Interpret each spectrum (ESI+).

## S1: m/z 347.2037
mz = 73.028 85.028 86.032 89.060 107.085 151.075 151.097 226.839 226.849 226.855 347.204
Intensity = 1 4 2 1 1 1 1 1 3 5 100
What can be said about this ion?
Composition C15H32NaO7+; not identified further. Another ion of the same compound would help confirm this. CE 30.

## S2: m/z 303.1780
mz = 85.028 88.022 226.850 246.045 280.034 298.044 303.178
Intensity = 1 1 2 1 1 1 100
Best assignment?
Composition C13H28NaO6+; not identified further. Another ion of the same compound would help confirm this. CE 30.

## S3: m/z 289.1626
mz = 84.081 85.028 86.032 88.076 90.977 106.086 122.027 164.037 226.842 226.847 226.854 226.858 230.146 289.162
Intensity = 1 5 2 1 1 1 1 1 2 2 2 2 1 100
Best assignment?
By mass alone: 106.086 C4H12NO2+, 88.076 C4H10NO+, 85.028 C4H5O2+, 84.081 C5H10N+. CE 30.

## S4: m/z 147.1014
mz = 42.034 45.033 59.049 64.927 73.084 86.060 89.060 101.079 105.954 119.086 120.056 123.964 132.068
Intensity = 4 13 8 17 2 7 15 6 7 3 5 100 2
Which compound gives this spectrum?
By mass alone: 89.060 C4H9O2+, 86.060 C4H8NO+, 59.049 C3H7O+, 45.033 C2H5O+. CE 30.

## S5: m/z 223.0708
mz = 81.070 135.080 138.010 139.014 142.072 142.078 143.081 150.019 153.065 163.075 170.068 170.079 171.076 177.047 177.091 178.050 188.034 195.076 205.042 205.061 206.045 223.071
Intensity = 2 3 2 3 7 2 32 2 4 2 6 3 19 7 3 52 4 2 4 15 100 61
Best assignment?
Composition C12H13ClNO+; not identified further. The selected precursor is its M+1 isotope peak. CE 30.

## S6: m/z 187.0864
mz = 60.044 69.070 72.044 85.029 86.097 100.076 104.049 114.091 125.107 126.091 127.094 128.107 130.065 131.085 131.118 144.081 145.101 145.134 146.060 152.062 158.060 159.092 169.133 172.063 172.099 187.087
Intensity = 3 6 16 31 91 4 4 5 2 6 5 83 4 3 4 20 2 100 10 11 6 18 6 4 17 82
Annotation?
Composition C11H11N2O+; not identified further. Another ion of the same compound would help confirm this. Some main peaks are unassigned, so the spectrum may be mixed. CE 30.

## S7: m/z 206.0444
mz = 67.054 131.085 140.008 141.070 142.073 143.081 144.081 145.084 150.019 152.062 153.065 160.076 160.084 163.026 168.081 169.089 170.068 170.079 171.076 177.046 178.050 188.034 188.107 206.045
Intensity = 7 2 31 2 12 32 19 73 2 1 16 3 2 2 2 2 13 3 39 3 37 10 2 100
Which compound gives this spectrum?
Precursor loses H2O to 188.034, CO to 178.050, HCl to 170.068. By mass alone: 171.076 C7H11N2O3+, 143.081 C6H11N2O2+, 67.054 C5H7+. CE 30.

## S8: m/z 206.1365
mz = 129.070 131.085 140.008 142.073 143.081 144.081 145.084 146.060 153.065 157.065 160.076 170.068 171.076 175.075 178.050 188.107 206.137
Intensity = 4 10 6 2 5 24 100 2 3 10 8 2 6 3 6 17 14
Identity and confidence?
Composition C12H17N2O+; not identified further. The selected precursor is its M+1 isotope peak. CE 30.
